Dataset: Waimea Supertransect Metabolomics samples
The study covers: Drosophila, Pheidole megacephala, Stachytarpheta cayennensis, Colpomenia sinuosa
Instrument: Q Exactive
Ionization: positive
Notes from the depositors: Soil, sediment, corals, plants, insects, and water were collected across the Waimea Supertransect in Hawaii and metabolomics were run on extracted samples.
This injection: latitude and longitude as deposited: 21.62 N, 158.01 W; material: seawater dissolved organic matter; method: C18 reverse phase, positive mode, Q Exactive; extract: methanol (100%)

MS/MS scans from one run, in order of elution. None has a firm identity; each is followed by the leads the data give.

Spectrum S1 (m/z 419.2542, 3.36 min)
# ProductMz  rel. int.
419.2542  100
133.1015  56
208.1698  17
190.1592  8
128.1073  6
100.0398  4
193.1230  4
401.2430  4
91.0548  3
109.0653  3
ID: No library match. Tentative formulas, best first: C23H35N2O5+ (80% of fragment height). The first would be C23H34N2O5 as [M+H]+. If C23H35N2O5+: fragments: 401.2430 C23H33N2O4+, 208.1698 C13H22NO+, 193.1230 C12H17O2+, 190.1592 C13H20N+, 133.1015 C10H13+, 128.1073 C7H14NO+, 109.0653 C7H9O+, 100.0398 C4H6NO2+, 91.0548 C7H7+.

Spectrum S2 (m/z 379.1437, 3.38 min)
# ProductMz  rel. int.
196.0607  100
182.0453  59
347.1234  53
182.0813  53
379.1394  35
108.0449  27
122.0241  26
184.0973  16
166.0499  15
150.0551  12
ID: Likely calcium adduct ion: CaC15H30NO5Cl+. (p = 0.61)

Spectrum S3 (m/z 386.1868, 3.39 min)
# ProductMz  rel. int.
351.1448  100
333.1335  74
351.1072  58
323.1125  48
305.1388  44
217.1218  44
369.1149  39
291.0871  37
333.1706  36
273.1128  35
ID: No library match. No confident formula.

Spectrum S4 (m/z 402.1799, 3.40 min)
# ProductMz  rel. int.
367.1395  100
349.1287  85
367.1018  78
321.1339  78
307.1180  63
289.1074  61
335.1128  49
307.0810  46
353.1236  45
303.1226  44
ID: Likely calcium adduct ion: CaC17H32NO7+. A better scan would help confirm this. (p = 0.84)

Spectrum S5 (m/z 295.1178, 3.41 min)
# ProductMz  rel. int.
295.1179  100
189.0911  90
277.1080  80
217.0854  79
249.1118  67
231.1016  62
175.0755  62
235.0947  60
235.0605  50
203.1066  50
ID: C15H19O6+; most likely C15H18O6 as [M+H]+. No structure assigned. (p = 0.90).
Fragment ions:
295.1179 precursor
277.1080 C15H17O5+
249.1118 C14H17O4+
235.0605 C12H11O5+
231.1016 C14H15O3+
203.1066 C13H15O2+
189.0911 C12H13O2+
175.0755 C11H11O2+
Possible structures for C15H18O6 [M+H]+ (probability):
Merrilactone A, CC12OC3C4(C)C(=O)OCC4(C)C4(CC1O)OC(=O)CC324: 10%
not listed: 90%

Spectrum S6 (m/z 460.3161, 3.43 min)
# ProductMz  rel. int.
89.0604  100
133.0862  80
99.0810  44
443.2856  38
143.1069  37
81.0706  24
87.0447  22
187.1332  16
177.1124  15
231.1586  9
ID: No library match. No confident formula. By mass alone: 99.0810 C6H11O+, 89.0604 C4H9O2+, 87.0447 C4H7O2+, 81.0706 C6H9+.

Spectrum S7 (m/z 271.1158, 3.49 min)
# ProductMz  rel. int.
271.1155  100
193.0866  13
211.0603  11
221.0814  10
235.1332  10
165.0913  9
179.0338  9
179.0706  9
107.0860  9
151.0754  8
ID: Tentative composition C11H20NaO6+. This ion alone may not settle the call. (p = 0.68).
Fragment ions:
271.1155 precursor
193.0866 C11H13O3+
179.0706 C10H11O3+
165.0913 C10H13O2+
151.0754 C9H11O2+
107.0860 C8H11+

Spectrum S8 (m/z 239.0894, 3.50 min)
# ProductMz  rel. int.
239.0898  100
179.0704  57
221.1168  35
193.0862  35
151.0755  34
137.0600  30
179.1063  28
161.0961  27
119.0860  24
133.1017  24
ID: C10H16NaO5+; most likely C10H16O5 as [M+Na]+. No structure assigned. A better scan would help confirm this. (p = 0.78).
Fragment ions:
239.0898 precursor
179.0704 C10H11O3+
151.0755 C9H11O2+
137.0600 C8H9O2+
119.0860 C9H11+

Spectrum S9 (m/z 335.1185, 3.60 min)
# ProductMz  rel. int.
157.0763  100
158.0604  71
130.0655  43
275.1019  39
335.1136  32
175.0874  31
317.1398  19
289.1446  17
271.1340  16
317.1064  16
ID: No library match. No confident formula. By mass alone: 157.0763 C10H9N2+, 130.0655 C9H8N+.

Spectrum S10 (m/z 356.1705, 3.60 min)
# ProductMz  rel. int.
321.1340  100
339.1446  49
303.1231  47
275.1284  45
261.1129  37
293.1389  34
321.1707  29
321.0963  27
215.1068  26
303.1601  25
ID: Likely calcium adduct ion: CaC13H32O8+. (p = 0.91)

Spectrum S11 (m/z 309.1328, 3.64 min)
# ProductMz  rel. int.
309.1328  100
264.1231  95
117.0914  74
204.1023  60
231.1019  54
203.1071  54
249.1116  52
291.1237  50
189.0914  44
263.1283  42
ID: Ion formula C16H21O6+; adduct and structure open. (p = 0.98).
Fragment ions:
309.1328 precursor
291.1237 C16H19O5+
263.1283 C15H19O4+
231.1019 C14H15O3+
203.1071 C13H15O2+
189.0914 C12H13O2+
117.0914 C6H13O2+

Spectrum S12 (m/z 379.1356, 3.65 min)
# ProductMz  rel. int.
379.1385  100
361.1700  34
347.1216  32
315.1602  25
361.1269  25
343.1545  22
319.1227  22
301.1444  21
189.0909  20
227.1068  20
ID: C17H24NaO8+; most likely C17H24O8 as [M+Na]+. No structure assigned. A better scan would help confirm this. (p = 0.92).
Fragment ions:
379.1385 precursor
361.1269 C17H22NaO7+
227.1068 C15H15O2+
189.0909 C12H13O2+

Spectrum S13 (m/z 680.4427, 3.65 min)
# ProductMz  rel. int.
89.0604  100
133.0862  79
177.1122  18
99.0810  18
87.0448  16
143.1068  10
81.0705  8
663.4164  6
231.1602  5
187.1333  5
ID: [M+NH4]+ of C30H62O15; a weak lead is OCCOCCOCCOCCOCCOCCOCCCCOCCOCCOCCOCCOCCOCCOCCO or something close to it. Likely class: Organooxygen compounds. (p = 0.52).
Fragment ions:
663.4164 C30H63O15+
231.1602 C12H23O4+
187.1333 C10H19O3+
177.1122 C8H17O4+
143.1068 C8H15O2+
133.0862 C6H13O3+
99.0810 C6H11O+
89.0604 C4H9O2+
87.0448 C4H7O2+
81.0705 C6H9+
Possible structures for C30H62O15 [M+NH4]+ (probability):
CCOCCOCCOCCOCCOCCOCCOCCOCCOCCOCCOCCOCCOCCOCCO: 30%
OCCOCCOCCOCCOCCOCCOCCCCOCCOCCOCCOCCOCCOCCOCCO: 17%
not listed: 53%

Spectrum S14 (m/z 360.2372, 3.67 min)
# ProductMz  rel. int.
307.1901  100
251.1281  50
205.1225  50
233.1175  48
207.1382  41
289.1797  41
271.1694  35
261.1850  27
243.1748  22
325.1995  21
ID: C18H34NO6+; most likely C18H30O6 as [M+NH4]+. No structure assigned.

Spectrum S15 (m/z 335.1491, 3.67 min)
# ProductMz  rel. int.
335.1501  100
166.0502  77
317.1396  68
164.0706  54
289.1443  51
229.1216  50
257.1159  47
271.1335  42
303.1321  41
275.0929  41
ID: Ion formula C18H23O6+; adduct and structure open. (p = 0.93).
Fragment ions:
335.1501 precursor
317.1396 C18H21O5+
289.1443 C17H21O4+
275.0929 C15H15O5+
271.1335 C17H19O3+

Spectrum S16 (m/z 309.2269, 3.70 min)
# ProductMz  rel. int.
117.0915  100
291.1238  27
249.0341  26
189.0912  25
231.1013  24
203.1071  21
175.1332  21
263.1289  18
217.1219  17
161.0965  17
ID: Ion formula C15H33O6+; adduct and structure open. A better scan would help confirm this. Some main peaks are unassigned, so the spectrum may be mixed.

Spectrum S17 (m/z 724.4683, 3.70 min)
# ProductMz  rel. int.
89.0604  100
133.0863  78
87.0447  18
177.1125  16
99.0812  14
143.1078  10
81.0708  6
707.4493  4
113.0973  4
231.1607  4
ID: C32H70NO16+; most likely C32H66O16 as [M+NH4]+. No structure assigned. Likely class: Organooxygen compounds. (p = 0.79).
Fragment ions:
177.1125 C8H17O4+
143.1078 C8H15O2+
133.0863 C6H13O3+
99.0812 C6H11O+
89.0604 C4H9O2+
87.0447 C4H7O2+
81.0708 C6H9+

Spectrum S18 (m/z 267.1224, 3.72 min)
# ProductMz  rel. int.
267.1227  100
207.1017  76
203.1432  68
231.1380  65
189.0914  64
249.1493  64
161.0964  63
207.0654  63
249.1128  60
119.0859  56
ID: Tentative composition C14H19O5+. (p = 0.79).
Fragment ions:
267.1227 precursor
249.1128 C14H17O4+
207.1017 C12H15O3+
207.0654 C11H11O4+
189.0914 C12H13O2+
161.0964 C11H13O+
119.0859 C9H11+

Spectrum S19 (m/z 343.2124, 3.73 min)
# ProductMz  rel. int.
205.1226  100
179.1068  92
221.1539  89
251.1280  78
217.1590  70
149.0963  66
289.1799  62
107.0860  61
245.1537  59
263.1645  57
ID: C18H31O6+; most likely C18H30O6 as [M+H]+. No structure assigned. (p = 0.91).
Fragment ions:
289.1799 C18H25O3+
263.1645 C16H23O3+
245.1537 C16H21O2+
221.1539 C14H21O2+
217.1590 C15H21O+
179.1068 C11H15O2+
149.0963 C10H13O+
107.0860 C8H11+

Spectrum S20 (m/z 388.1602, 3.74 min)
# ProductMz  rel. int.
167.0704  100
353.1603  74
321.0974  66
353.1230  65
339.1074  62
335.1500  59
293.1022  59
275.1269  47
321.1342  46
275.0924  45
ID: C17H26NO9+; most likely C17H22O9 as [M+NH4]+. No structure assigned. A better scan would help confirm this. (p = 0.86).
Fragment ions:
353.1230 C17H21O8+
339.1074 C16H19O8+
321.0974 C16H17O7+
293.1022 C15H17O6+
275.0924 C15H15O5+
167.0704 C9H11O3+

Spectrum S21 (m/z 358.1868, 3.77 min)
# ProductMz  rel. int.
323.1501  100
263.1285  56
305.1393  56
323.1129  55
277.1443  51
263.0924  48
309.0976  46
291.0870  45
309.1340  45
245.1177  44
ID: C17H28NO7+; most likely C17H24O7 as [M+NH4]+. No structure assigned. (p = 0.83).
Fragment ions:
323.1501 C17H23O6+
309.1340 C16H21O6+
305.1393 C17H21O5+
277.1443 C16H21O4+
263.1285 C15H19O4+
263.0924 C14H15O5+
245.1177 C15H17O3+

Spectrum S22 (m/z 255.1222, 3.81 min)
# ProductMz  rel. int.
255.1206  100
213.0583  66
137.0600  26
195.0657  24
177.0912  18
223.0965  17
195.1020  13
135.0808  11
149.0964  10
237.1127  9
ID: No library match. No confident formula. Mass differences fit H2O to 237.1127, CH4O to 223.0965, C2H4O2 to 195.1020. By mass alone: 135.0808 C9H11O+.

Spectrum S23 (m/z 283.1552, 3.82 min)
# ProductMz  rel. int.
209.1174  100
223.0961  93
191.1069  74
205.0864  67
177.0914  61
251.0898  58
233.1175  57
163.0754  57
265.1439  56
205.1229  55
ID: C15H23O5+; most likely C15H22O5 as [M+H]+. No structure assigned. (p = 0.77).
Fragment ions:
265.1439 C15H21O4+
233.1175 C14H17O3+
209.1174 C12H17O3+
205.1229 C13H17O2+
205.0864 C12H13O3+
191.1069 C12H15O2+
177.0914 C11H13O2+
163.0754 C10H11O2+

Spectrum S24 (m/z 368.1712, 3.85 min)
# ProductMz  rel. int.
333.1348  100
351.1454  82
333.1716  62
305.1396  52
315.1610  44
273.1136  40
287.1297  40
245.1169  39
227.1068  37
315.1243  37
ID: Likely calcium adduct ion: CaC14H32O8+. (p = 0.73)

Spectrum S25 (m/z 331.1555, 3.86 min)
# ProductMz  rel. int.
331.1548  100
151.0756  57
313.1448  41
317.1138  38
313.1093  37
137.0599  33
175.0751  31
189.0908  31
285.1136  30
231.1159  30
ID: Tentative composition C19H23O5+. A better scan would help confirm this. (p = 0.82).
Fragment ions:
331.1548 precursor
313.1448 C19H21O4+
285.1136 C17H17O4+
189.0908 C12H13O2+
175.0751 C11H11O2+
151.0756 C9H11O2+
137.0599 C8H9O2+

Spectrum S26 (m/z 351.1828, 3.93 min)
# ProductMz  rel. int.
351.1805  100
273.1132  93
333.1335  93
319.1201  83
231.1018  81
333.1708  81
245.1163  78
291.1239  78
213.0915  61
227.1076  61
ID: Tentative composition C19H27O6+. (p = 0.80).
Fragment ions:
351.1805 precursor
333.1708 C19H25O5+
291.1239 C16H19O5+
273.1132 C16H17O4+
231.1018 C14H15O3+

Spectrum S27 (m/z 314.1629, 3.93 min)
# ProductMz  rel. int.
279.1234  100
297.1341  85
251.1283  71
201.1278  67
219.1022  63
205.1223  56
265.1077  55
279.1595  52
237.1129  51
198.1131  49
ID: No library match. No confident formula.

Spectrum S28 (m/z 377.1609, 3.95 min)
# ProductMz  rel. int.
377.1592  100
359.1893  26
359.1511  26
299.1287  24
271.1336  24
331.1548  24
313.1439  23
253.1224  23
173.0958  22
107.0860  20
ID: Ion formula C20H25O7+; adduct and structure open. (p = 1.00).
Fragment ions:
377.1592 precursor
359.1511 C20H23O6+
331.1548 C19H23O5+
313.1439 C19H21O4+
299.1287 C18H19O4+
271.1336 C17H19O3+
253.1224 C17H17O2+
173.0958 C12H13O+
107.0860 C8H11+

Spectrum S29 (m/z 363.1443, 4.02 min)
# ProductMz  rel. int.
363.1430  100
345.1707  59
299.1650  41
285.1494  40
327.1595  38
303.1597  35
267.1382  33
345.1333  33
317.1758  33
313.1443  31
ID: Tentative composition C19H23O7+. (p = 0.69).
Fragment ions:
363.1430 precursor
345.1333 C19H21O6+
285.1494 C18H21O3+
267.1382 C18H19O2+
Possible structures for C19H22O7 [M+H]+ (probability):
Nagilactone C, CC(C)c1oc(=O)cc2c1C(O)C1OC(=O)C3(C)C(O)C4OC4C2(C)C13: 31%
COC(=O)CC1OC(=O)C=C2C3(C)CCCC4(C)C(=O)OC(C43)C3OC213: 11%
CC1C(=O)OC2CC34C5OC(=O)C3(OC3OC(=O)C(C)C34C(C)C5C)C21: 6%
CC(CO)C1OC(=O)C=C2C3(C)CC4OC4C4(C)C(=O)OC(C34)C3OC213: 6%
Inumakilactone, CC(C)C1OC(=O)C=C2C3(C)C4OC4C(O)C4(C)C(=O)OC(C43)C3OC213: 4%
not listed: 42%

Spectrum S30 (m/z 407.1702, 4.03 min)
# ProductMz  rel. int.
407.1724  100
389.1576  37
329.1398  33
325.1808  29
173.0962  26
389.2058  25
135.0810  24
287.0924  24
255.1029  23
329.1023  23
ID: C21H27O8+; most likely C21H26O8 as [M+H]+. No structure assigned. (p = 0.83).
Fragment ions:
407.1724 precursor
329.1398 C19H21O5+
329.1023 C18H17O6+
287.0924 C16H15O5+
255.1029 C16H15O3+
173.0962 C12H13O+
135.0810 C9H11O+
Possible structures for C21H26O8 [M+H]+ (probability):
Ailantinol A, COC(=O)C(C)C1CC(=O)OC2CC3C(C)=CC(=O)C(O)C3(C)C3C(=O)OCC213: 37%
COC(=O)CC1C(C)C(=O)OC2CC3C(C)=CC(=O)C(O)C3(C)C3C(=O)OCC213: 5%
not listed: 58%
